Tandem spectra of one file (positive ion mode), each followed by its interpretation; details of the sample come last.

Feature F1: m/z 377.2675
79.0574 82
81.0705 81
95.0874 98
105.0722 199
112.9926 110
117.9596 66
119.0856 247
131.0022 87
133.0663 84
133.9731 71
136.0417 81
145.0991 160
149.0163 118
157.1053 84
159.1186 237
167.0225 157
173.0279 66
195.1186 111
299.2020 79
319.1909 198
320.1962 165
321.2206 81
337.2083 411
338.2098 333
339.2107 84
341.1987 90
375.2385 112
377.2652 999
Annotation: Best ion formula, uncertain: C21H38NaO4+. A better scan would help confirm this. Retention 9.7 min.

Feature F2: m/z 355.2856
79.0565 165
81.0701 243 C6H9+
91.0544 191 C7H7+
93.0697 356 C7H9+
95.0856 999 C7H11+
96.0896 141
105.0697 272 C8H9+
107.0853 535 C8H11+
109.1015 921 C8H13+
110.1053 160
119.0856 439 C9H11+
121.1017 516 C9H13+
123.0802 145 C8H11O+
123.1175 436 C9H15+
133.1010 424 C10H13+
135.1163 312 C10H15+
137.1322 276 C10H17+
147.1175 463 C11H15+
149.1327 261 C11H17+
151.1466 140
161.1322 485 C12H17+
163.1478 280 C12H19+
175.1475 387 C13H19+
189.1619 195
245.2257 633 C18H29+
246.2284 225
263.2361 830 C18H31O+ (C3H8O3 lost)
337.2723 190
Annotation: Likely formula C21H38O4 ([M+H]+, ion C21H39O4+). Retention 9.7 min.

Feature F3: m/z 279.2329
77.0400 63
79.0542 66 C6H7+
81.0702 213 C6H9+
91.0546 118 C7H7+
93.0698 189 C7H9+
95.0851 999 C7H11+
96.0913 109
105.0707 151 C8H9+
107.0856 178 C8H11+
109.1004 782 C8H13+
117.0725 54
119.0830 63
121.1018 167 C9H13+
123.0789 47
123.1158 249
130.0732 46
131.0859 154 C10H11+
133.0999 120
135.1146 56
145.1029 72
147.1124 96
149.1330 74 C11H17+
159.1170 107
161.1347 60
173.1331 81
177.1289 44
187.1466 62
279.2341 75 C18H31O2+ precursor
Annotation: Likely the lipid FA 18:3 (C18H30O2, [M+H]+). Retention 9.8 min.

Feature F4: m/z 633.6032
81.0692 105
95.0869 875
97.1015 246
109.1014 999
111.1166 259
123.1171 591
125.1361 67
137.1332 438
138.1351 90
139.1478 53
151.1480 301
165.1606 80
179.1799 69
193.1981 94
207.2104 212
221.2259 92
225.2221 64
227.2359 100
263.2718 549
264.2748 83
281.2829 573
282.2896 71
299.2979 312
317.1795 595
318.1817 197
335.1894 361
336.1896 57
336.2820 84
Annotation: Low-mass fragments fit 151.1480 C11H19+, 139.1478 C10H19+, 137.1332 C10H17+, 123.1171 C9H15+, 111.1166 C8H15+, 109.1014 C8H13+, 97.1015 C7H13+, 81.0692 C6H9+. Retention 9.8 min.

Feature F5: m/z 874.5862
107.0866 32
126.0215 58 C2H8NO3S+
147.1199 30
175.1432 30
201.1645 57 C15H21+
203.1779 32
208.0637 70 C7H14NO4S+
215.1758 46
229.1825 36
321.2560 45
328.1538 34
339.2671 158 C24H35O+
342.1718 27
354.1669 37
356.1787 27
357.2766 137
358.2873 26
382.2141 26
412.1599 30
464.1906 31
464.2833 999 C26H42NO4S+
465.2861 343
466.2816 75
519.2562 28
535.0662 26
821.5561 39
822.5691 31
856.5731 33
Annotation: Tentatively CC(CCC(=O)OC1CCC2(C)C(C1)CC(O)C1C2CCC2(C)C(C(C)CCC(=O)NCCS(=O)(=O)O)CCC12)C1CCC2C3C(O)CC4CC(O)CCC4(C)C3CCC12C or a related isomer (C50H83NO9S, [M+H]+). Likely class: Steroids and steroid derivatives. Retention 9.9 min.
Structure candidates for C50H83NO9S [M+H]+, most likely first: CC(CCC(=O)OC1CCC2(C)C(CCC3C2CC(O)C2(C)C(C(C)CCC(=O)NCCS(=O)(=O)O)CCC32)C1)C1CCC2C3C(O)CC4CC(O)CCC4(C)C3CCC12C 0.21; CC(CCC(=O)OC1CCC2(C)C(C1)CC(O)C1C2CCC2(C)C(C(C)CCC(=O)NCCS(=O)(=O)O)CCC12)C1CCC2C3C(O)CC4CC(O)CCC4(C)C3CCC12C 0.15; CC(CCC(=O)OC1CCC2(C)C(CCC3C2CC(O)C2(C)C(C(C)CCC(=O)NCCS(=O)(=O)O)CCC32)C1)C1CCC2C3CCC4CC(O)CCC4(C)C3CC(O)C12C (in silico) 0.04; CC(CCC(=O)OC1CC2CC(O)CCC2(C)C2CCC3(C)C(C(C)CCC(=O)NCCS(=O)(=O)O)CCC3C12)C1CCC2C3C(O)CC4CC(O)CCC4(C)C3CCC12C 0.03; none of these 0.57

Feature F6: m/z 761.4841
93.0684 98
117.0690 83 C9H9+
121.0986 91
133.0983 138
147.1174 155 C11H15+
159.1166 174 C12H15+
161.1318 100 C12H17+
184.0751 98
187.1508 87
215.1801 118 C16H23+
257.1944 103
267.1650 84
269.1767 110
270.1787 82
275.1989 103 C16H28NaO2+
291.1872 85
307.2268 999 C19H31O3+
308.2253 131
309.2119 111
335.2520 89
381.1939 84
393.2617 449 C21H38NaO5+
394.2547 109
409.3075 77 C26H42NaO2+
501.3633 184
502.3653 86
541.3931 153 C27H57O10+
581.4240 78 C30H61O10+
Annotation: Best ion formula, uncertain: C41H70NaO11+. Retention 10.0 min.

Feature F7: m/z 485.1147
83.0143 20 CH4FO3+
165.0896 32
167.0536 20
172.9912 21
173.1283 25 C8H17N2O2+
178.0495 34
182.0377 21 C10H6FNNa+
197.0558 21
207.0646 20
223.0645 76
224.0627 42
225.0384 101
226.0465 52
227.0374 65
228.0507 24 C7H12F2NO3S+
256.2441 24
269.0009 21
283.0543 28
298.1762 21
299.0700 29
300.0699 22 C16H14NO3S+
301.0578 75
303.0586 30
304.0123 21
321.2862 23
349.2081 27
356.3214 21
485.1128 999 C23H21F3N2NaO3S+ precursor
Annotation: Best ion formula, uncertain: C23H21F3N2NaO3S+. This ion alone may not settle the call. Retention 10.0 min.

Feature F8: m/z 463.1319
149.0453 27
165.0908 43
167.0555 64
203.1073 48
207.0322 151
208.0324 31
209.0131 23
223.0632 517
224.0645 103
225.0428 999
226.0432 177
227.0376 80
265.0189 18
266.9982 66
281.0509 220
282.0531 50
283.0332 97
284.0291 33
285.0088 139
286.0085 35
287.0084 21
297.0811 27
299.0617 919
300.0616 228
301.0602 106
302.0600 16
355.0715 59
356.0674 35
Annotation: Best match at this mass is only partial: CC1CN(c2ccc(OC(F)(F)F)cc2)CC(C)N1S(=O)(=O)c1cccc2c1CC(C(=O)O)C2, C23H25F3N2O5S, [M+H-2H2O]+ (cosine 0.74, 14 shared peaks). Retention 10.0 min.

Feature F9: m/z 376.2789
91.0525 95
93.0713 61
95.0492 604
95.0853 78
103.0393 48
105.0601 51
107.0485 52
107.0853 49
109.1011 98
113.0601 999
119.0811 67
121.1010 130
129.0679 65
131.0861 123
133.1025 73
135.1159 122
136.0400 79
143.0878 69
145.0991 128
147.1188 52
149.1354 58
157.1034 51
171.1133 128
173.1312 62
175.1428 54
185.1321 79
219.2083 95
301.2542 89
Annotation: Low-mass fragments fit 131.0861 C10H11+, 121.1010 C9H13+, 119.0811 C4H11N2O2+, 113.0601 C6H9O2+, 109.1011 C8H13+, 95.0853 C7H11+, 95.0492 C6H7O+. Retention 10.4 min.

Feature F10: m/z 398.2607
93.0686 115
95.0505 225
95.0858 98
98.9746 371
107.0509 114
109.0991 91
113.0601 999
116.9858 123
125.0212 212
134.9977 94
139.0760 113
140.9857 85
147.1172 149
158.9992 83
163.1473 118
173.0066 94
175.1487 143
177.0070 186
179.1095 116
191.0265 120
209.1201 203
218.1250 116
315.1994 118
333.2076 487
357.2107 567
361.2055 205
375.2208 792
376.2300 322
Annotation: Low-mass fragments fit 147.1172 C11H15+, 139.0760 C8H11O2+, 113.0601 C6H9O2+, 95.0858 C7H11+. Retention 10.4 min.

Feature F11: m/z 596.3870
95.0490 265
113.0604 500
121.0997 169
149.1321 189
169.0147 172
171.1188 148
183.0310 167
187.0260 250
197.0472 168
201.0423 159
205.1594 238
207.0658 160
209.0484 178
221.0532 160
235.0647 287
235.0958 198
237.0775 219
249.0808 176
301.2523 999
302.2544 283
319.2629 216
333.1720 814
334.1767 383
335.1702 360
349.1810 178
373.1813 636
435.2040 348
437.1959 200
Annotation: Low-mass fragments fit 149.1321 C11H17+, 113.0604 C6H9O2+. Retention 10.4 min.

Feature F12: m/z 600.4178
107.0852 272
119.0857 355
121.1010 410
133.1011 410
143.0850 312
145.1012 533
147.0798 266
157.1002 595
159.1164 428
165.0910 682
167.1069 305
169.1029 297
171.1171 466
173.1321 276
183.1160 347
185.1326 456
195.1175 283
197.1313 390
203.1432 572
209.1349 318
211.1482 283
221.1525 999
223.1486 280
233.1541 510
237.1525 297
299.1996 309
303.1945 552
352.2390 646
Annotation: Low-mass fragments fit 173.1321 C13H17+, 171.1171 C13H15+, 159.1164 C12H15+, 145.1012 C11H13+, 143.0850 C11H11+, 133.1011 C10H13+, 121.1010 C9H13+, 119.0857 C9H11+, 107.0852 C8H11+. Retention 10.4 min.

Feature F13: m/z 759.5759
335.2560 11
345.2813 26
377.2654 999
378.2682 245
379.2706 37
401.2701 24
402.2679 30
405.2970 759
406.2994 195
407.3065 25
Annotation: Tentative formulas, best first: C41H79N2O10+, score 0.18. Retention 10.5 min.

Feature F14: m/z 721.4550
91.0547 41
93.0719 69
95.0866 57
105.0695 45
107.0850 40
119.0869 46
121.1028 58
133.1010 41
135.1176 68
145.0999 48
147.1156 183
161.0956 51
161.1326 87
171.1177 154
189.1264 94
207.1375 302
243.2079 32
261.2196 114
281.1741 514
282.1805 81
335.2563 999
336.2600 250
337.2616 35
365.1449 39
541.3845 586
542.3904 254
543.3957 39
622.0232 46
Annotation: Low-mass fragments fit 171.1177 C13H15+, 161.1326 C12H17+, 135.1176 C10H15+. Retention 10.6 min.

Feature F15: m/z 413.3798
87.0471 28
120.0898 25
121.0982 36
135.1182 30
136.0452 32
142.9843 28
149.0957 999 C10H13O+
150.0973 62
164.0104 25
167.0378 24
174.1055 63
175.1137 117
176.1138 28
189.0878 29
189.1269 692 C13H17O+
189.2070 28
190.1283 78
201.0014 24
203.1406 83
211.0850 26
223.0952 26
257.0793 27
259.0470 39
305.1299 27
337.1896 32
354.1763 27
355.1919 56
395.2281 25
Annotation: [M+H-H2O]+ of C29H50O2; probably alpha-Tocopherol, Cc1c(C)c2c(c(C)c1O)CCC(C)(CCCC(C)CCCC(C)CCCC(C)C)O2 or a near isomer. A better scan would help confirm this. Retention 10.6 min.
Structure candidates for C29H50O2 [M+H-H2O]+, most likely first: alpha-Tocopherol, Cc1c(C)c2c(c(C)c1O)CCC(C)(CCCC(C)CCCC(C)CCCC(C)C)O2 0.87; none of these 0.13

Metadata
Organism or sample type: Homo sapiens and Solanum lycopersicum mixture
MS platform: maXis
Sample metadata: extract: 70/30 methanol/water, SPE Oasis HLB; serum percent: 0; material: mixture of human serum (NIST SRM 1950), human fecal extracts and tomato seedling extract
Title: Gradient benchmark dataset for ordination methods (q-TOF data only)
Tags: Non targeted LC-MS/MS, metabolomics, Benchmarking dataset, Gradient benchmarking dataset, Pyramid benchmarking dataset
